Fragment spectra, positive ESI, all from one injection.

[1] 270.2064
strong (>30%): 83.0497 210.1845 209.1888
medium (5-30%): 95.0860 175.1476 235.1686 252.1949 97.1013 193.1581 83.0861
The ion is C15H28NO3+. A better scan would help confirm this. Retention 3514 s.
Peak assignments: m/z 252.1949 C15H26NO2+; m/z 235.1686 C15H23O2+; m/z 210.1845 C13H24NO+; m/z 209.1888 C14H25O+; m/z 193.1581 C13H21O+; m/z 175.1476 C13H19+; m/z 97.1013 C7H13+; m/z 95.0860 C7H11+; m/z 83.0861 C6H11+; m/z 83.0497 C5H7O+

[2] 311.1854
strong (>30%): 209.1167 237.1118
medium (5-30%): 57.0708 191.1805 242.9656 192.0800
C17H27O5+; most likely C17H26O5 as [M+H]+. No structure assigned. A better scan would help confirm this. Retention 3508 s.
Peak assignments: m/z 237.1118 C13H17O4+; m/z 209.1167 C12H17O3+; m/z 191.1805 C14H23+; m/z 57.0708 C4H9+

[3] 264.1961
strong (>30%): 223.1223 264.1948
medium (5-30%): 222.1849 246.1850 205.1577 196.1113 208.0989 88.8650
Tentative composition C16H26NO2+. Much of the strong signal is not assigned to this ion. Retention 3511 s.

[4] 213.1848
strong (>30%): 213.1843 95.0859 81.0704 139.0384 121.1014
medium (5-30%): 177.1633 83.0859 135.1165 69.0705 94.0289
C13H25O2+; most likely C13H24O2 as [M+H]+. No structure assigned. Retention 3498 s.
Peak assignments: m/z 213.1843 precursor; m/z 177.1633 C13H21+; m/z 135.1165 C10H15+; m/z 95.0859 C7H11+; m/z 83.0859 C6H11+; m/z 81.0704 C6H9+; m/z 69.0705 C5H9+

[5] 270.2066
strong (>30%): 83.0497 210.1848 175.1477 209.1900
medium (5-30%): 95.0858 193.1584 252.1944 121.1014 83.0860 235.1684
The ion is C15H28NO3+. A better scan would help confirm this. Retention 3516 s.
Peak assignments: m/z 252.1944 C15H26NO2+; m/z 235.1684 C15H23O2+; m/z 210.1848 C13H24NO+; m/z 209.1900 C14H25O+; m/z 193.1584 C13H21O+; m/z 175.1477 C13H19+; m/z 121.1014 C9H13+; m/z 95.0858 C7H11+; m/z 83.0860 C6H11+; m/z 83.0497 C5H7O+

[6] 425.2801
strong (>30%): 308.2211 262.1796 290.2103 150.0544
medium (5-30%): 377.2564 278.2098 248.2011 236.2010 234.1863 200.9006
C26H37N2O3+; most likely C26H36N2O3 as [M+H]+. No structure assigned. Retention 3514 s.
Peak assignments: m/z 377.2564 C25H33N2O+; m/z 308.2211 C18H30NO3+; m/z 290.2103 C18H28NO2+; m/z 278.2098 C17H28NO2+; m/z 262.1796 C16H24NO2+; m/z 248.2011 C16H26NO+; m/z 236.2010 C15H26NO+; m/z 234.1863 C15H24NO+; m/z 150.0544 C8H8NO2+

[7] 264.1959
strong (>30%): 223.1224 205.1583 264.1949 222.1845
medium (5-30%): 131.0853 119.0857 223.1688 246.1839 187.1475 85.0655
The ion is C16H26NO2+. Retention 3498 s.
Peak assignments: m/z 264.1949 precursor; m/z 246.1839 C16H24NO+; m/z 223.1688 C14H23O2+; m/z 222.1845 C14H24NO+; m/z 205.1583 C14H21O+; m/z 187.1475 C14H19+; m/z 131.0853 C10H11+; m/z 119.0857 C9H11+; m/z 85.0655 C5H9O+

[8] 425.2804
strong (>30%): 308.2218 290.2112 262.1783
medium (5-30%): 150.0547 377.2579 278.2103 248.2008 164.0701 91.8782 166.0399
C26H37N2O3+; most likely C26H36N2O3 as [M+H]+. No structure assigned. Retention 3515 s.
Peak assignments: m/z 377.2579 C25H33N2O+; m/z 308.2218 C18H30NO3+; m/z 290.2112 C18H28NO2+; m/z 278.2103 C17H28NO2+; m/z 262.1783 C16H24NO2+; m/z 248.2008 C16H26NO+; m/z 164.0701 C9H10NO2+; m/z 150.0547 C8H8NO2+

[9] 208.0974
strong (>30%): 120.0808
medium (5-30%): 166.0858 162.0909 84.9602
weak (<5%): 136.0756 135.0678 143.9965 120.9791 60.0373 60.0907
[M+H]+ of C11H13NO3; best candidate, uncertain: N-acetylphenylalanine, CC(=O)NC(Cc1ccccc1)C(=O)O. Likely class: Carboxylic acids and derivatives. Retention 3497 s.
Ranked candidates for C11H13NO3 [M+H]+: N-acetylphenylalanine, CC(=O)NC(Cc1ccccc1)C(=O)O: 0.61; other: 0.39
Peak assignments: m/z 166.0858 C9H12NO2+; m/z 162.0909 C10H12NO+; m/z 120.0808 C8H10N+

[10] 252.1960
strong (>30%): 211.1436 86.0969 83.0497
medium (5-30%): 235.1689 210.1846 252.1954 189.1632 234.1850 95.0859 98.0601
The ion is C15H26NO2+. Retention 3516 s.
Peak assignments: m/z 252.1954 precursor; m/z 235.1689 C15H23O2+; m/z 234.1850 C15H24NO+; m/z 210.1846 C13H24NO+; m/z 189.1632 C14H21+; m/z 98.0601 C5H8NO+; m/z 95.0859 C7H11+; m/z 86.0969 C5H12N+; m/z 83.0497 C5H7O+

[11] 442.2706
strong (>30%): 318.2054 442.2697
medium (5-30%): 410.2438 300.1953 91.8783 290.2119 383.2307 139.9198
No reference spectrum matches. Candidate ion formulas, none certain: C23H41NO5P+, score 0.29; C25H36N3O4+, score 0.21. Neutral losses: CH4O to 410.2438. Retention 3505 s.

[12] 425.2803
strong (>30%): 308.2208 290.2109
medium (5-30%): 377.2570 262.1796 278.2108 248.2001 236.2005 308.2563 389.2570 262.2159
C26H37N2O3+; most likely C26H36N2O3 as [M+H]+. No structure assigned. Retention 3518 s.
Peak assignments: m/z 389.2570 C26H33N2O+; m/z 377.2570 C25H33N2O+; m/z 308.2208 C18H30NO3+; m/z 290.2109 C18H28NO2+; m/z 278.2108 C17H28NO2+; m/z 262.2159 C17H28NO+; m/z 262.1796 C16H24NO2+; m/z 248.2001 C16H26NO+; m/z 236.2005 C15H26NO+

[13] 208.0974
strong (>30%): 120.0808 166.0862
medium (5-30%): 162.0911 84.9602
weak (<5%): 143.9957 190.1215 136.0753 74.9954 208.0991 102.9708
[M+H]+ of C11H13NO3; best candidate, uncertain: N-acetylphenylalanine, CC(=O)NC(Cc1ccccc1)C(=O)O. Likely class: Carboxylic acids and derivatives. Retention 3512 s.
Ranked candidates for C11H13NO3 [M+H]+: N-acetylphenylalanine, CC(=O)NC(Cc1ccccc1)C(=O)O: 0.61; other: 0.39
Peak assignments: m/z 166.0862 C9H12NO2+; m/z 162.0911 C10H12NO+; m/z 120.0808 C8H10N+

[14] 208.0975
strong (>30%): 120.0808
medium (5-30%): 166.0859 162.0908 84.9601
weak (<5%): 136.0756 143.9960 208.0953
[M+H]+ of C11H13NO3; best candidate, uncertain: N-acetylphenylalanine, CC(=O)NC(Cc1ccccc1)C(=O)O. Retention 3507 s.
Ranked candidates for C11H13NO3 [M+H]+: N-acetylphenylalanine, CC(=O)NC(Cc1ccccc1)C(=O)O: 0.61; other: 0.39
Peak assignments: m/z 208.0953 precursor; m/z 166.0859 C9H12NO2+; m/z 162.0908 C10H12NO+; m/z 136.0756 C8H10NO+; m/z 120.0808 C8H10N+

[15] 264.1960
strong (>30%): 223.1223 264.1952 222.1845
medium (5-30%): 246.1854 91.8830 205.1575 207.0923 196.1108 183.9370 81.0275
Tentative composition C16H26NO2+. Retention 3514 s.

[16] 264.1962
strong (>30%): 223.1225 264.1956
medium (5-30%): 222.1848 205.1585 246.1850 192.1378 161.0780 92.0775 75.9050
Tentative composition C16H26NO2+. Retention 3509 s.

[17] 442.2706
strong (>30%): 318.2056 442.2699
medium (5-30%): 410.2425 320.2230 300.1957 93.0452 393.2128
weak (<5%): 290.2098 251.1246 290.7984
Tentative composition C25H36N3O4+. The call may need more than this one scan. Retention 3503 s.
Peak assignments: m/z 442.2699 precursor; m/z 410.2425 C24H32N3O3+; m/z 320.2230 C19H30NO3+; m/z 318.2056 C19H28NO3+; m/z 300.1957 C19H26NO2+; m/z 290.2098 C18H28NO2+; m/z 93.0452 C5H5N2+

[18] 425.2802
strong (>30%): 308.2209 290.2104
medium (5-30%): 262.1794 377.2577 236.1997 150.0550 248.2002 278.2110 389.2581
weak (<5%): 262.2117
C26H37N2O3+; most likely C26H36N2O3 as [M+H]+. No structure assigned. Retention 3516 s.
Peak assignments: m/z 389.2581 C26H33N2O+; m/z 377.2577 C25H33N2O+; m/z 308.2209 C18H30NO3+; m/z 290.2104 C18H28NO2+; m/z 278.2110 C17H28NO2+; m/z 262.1794 C16H24NO2+; m/z 248.2002 C16H26NO+; m/z 236.1997 C15H26NO+; m/z 150.0550 C8H8NO2+

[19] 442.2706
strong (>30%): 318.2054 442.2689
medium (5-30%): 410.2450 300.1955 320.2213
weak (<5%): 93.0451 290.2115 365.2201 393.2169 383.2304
Tentative composition C25H36N3O4+. The call may need more than this one scan. Retention 3498 s.
Peak assignments: m/z 442.2689 precursor; m/z 410.2450 C24H32N3O3+; m/z 365.2201 C23H29N2O2+; m/z 320.2213 C19H30NO3+; m/z 318.2054 C19H28NO3+; m/z 300.1955 C19H26NO2+; m/z 290.2115 C18H28NO2+; m/z 93.0451 C5H5N2+

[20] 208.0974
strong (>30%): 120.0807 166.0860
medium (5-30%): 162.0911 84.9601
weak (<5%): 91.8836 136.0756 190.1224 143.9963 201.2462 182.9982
[M+H]+ of C11H13NO3; best candidate, uncertain: N-acetylphenylalanine, CC(=O)NC(Cc1ccccc1)C(=O)O. Retention 3504 s.
Ranked candidates for C11H13NO3 [M+H]+: N-acetylphenylalanine, CC(=O)NC(Cc1ccccc1)C(=O)O: 0.61; other: 0.39
Peak assignments: m/z 166.0860 C9H12NO2+; m/z 162.0911 C10H12NO+; m/z 120.0807 C8H10N+

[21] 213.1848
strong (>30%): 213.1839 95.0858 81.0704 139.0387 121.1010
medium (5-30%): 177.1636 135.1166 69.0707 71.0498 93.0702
C13H25O2+; most likely C13H24O2 as [M+H]+. No structure assigned. Retention 3501 s.
Peak assignments: m/z 213.1839 precursor; m/z 177.1636 C13H21+; m/z 135.1166 C10H15+; m/z 95.0858 C7H11+; m/z 93.0702 C7H9+; m/z 81.0704 C6H9+; m/z 71.0498 C4H7O+; m/z 69.0707 C5H9+

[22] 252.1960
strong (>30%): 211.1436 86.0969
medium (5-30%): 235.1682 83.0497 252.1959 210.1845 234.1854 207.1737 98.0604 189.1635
The ion is C15H26NO2+. Retention 3513 s.
Peak assignments: m/z 252.1959 precursor; m/z 235.1682 C15H23O2+; m/z 234.1854 C15H24NO+; m/z 210.1845 C13H24NO+; m/z 207.1737 C14H23O+; m/z 189.1635 C14H21+; m/z 98.0604 C5H8NO+; m/z 86.0969 C5H12N+; m/z 83.0497 C5H7O+

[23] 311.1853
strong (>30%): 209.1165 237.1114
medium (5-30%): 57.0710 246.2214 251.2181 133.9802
C17H27O5+; most likely C17H26O5 as [M+H]+. No structure assigned. A better scan would help confirm this. Retention 3496 s.
Peak assignments: m/z 237.1114 C13H17O4+; m/z 209.1165 C12H17O3+; m/z 57.0710 C4H9+

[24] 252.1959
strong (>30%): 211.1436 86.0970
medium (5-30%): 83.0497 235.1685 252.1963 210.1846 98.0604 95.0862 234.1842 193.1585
The ion is C15H26NO2+. Retention 3514 s.
Peak assignments: m/z 252.1963 precursor; m/z 235.1685 C15H23O2+; m/z 234.1842 C15H24NO+; m/z 210.1846 C13H24NO+; m/z 193.1585 C13H21O+; m/z 98.0604 C5H8NO+; m/z 95.0862 C7H11+; m/z 86.0970 C5H12N+; m/z 83.0497 C5H7O+

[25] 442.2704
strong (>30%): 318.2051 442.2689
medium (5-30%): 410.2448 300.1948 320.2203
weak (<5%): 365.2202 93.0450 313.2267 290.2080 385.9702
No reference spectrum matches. Candidate ion formulas, none certain: C25H36N3O4+, score 0.31; C23H41NO5P+, score 0.22. Neutral losses: CH4O to 410.2448. Retention 3500 s.

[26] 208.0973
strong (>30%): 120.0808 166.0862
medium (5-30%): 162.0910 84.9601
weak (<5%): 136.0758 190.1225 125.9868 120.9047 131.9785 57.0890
[M+H]+ of C11H13NO3; best candidate, uncertain: N-acetylphenylalanine, CC(=O)NC(Cc1ccccc1)C(=O)O. Retention 3502 s.
Ranked candidates for C11H13NO3 [M+H]+: N-acetylphenylalanine, CC(=O)NC(Cc1ccccc1)C(=O)O: 0.61; other: 0.39
Peak assignments: m/z 166.0862 C9H12NO2+; m/z 162.0910 C10H12NO+; m/z 120.0808 C8H10N+

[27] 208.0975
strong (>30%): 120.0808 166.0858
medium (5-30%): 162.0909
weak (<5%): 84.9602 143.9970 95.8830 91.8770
[M+H]+ of C11H13NO3; best candidate, uncertain: N-acetylphenylalanine, CC(=O)NC(Cc1ccccc1)C(=O)O. Retention 3515 s.
Ranked candidates for C11H13NO3 [M+H]+: N-acetylphenylalanine, CC(=O)NC(Cc1ccccc1)C(=O)O: 0.61; other: 0.39
Peak assignments: m/z 166.0858 C9H12NO2+; m/z 162.0909 C10H12NO+; m/z 120.0808 C8H10N+

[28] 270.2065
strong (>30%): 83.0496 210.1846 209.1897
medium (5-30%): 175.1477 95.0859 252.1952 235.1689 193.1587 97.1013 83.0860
The ion is C15H28NO3+. A better scan would help confirm this. Retention 3517 s.
Peak assignments: m/z 252.1952 C15H26NO2+; m/z 235.1689 C15H23O2+; m/z 210.1846 C13H24NO+; m/z 209.1897 C14H25O+; m/z 193.1587 C13H21O+; m/z 175.1477 C13H19+; m/z 97.1013 C7H13+; m/z 95.0859 C7H11+; m/z 83.0860 C6H11+; m/z 83.0496 C5H7O+

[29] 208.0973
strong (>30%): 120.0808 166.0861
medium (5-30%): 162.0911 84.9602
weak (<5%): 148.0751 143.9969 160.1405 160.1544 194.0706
[M+H]+ of C11H13NO3; best candidate, uncertain: N-acetylphenylalanine, CC(=O)NC(Cc1ccccc1)C(=O)O. Retention 3501 s.
Ranked candidates for C11H13NO3 [M+H]+: N-acetylphenylalanine, CC(=O)NC(Cc1ccccc1)C(=O)O: 0.61; other: 0.39
Peak assignments: m/z 166.0861 C9H12NO2+; m/z 162.0911 C10H12NO+; m/z 120.0808 C8H10N+

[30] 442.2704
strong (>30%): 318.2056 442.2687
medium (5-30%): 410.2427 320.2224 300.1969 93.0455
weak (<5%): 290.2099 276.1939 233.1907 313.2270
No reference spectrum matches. Candidate ion formulas, none certain: C25H36N3O4+, score 0.68. If right, neutral C25H35N3O4, [M+H]+. Assuming C25H36N3O4+: fragments: 410.2427 C24H32N3O3+, 320.2224 C19H30NO3+, 318.2056 C19H28NO3+, 300.1969 C19H26NO2+, 93.0455 C5H5N2+. Neutral losses: CH4O to 410.2427. Retention 3499 s.

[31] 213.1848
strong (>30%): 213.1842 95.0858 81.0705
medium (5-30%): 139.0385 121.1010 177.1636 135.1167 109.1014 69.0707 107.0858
C13H25O2+; most likely C13H24O2 as [M+H]+. No structure assigned. Retention 3499 s.
Peak assignments: m/z 213.1842 precursor; m/z 177.1636 C13H21+; m/z 135.1167 C10H15+; m/z 109.1014 C8H13+; m/z 107.0858 C8H11+; m/z 95.0858 C7H11+; m/z 81.0705 C6H9+; m/z 69.0707 C5H9+

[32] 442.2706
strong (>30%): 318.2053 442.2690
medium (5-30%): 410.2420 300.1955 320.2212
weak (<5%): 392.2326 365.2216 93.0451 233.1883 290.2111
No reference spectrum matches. Candidate ion formulas, none certain: C23H41NO5P+, score 0.44; C25H36N3O4+, score 0.29. Neutral losses: CH4O to 410.2420. Retention 3496 s.

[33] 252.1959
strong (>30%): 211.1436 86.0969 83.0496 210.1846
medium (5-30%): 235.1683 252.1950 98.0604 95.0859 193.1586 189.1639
The ion is C15H26NO2+. Retention 3517 s.
Peak assignments: m/z 252.1950 precursor; m/z 235.1683 C15H23O2+; m/z 210.1846 C13H24NO+; m/z 193.1586 C13H21O+; m/z 189.1639 C14H21+; m/z 98.0604 C5H8NO+; m/z 95.0859 C7H11+; m/z 86.0969 C5H12N+; m/z 83.0496 C5H7O+

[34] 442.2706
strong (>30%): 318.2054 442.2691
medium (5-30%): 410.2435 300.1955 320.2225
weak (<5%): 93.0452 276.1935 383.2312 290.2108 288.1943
Tentative composition C25H36N3O4+. The call may need more than this one scan. Retention 3502 s.
Peak assignments: m/z 442.2691 precursor; m/z 410.2435 C24H32N3O3+; m/z 320.2225 C19H30NO3+; m/z 318.2054 C19H28NO3+; m/z 300.1955 C19H26NO2+; m/z 93.0452 C5H5N2+

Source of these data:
Source: Streptomyces coelicolor
Instrument: Diones UltiMate 3000
Preparation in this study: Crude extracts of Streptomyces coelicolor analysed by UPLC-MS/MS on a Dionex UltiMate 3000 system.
Project: Streptomyces data August 2019
Keywords: Streptomyces
Repository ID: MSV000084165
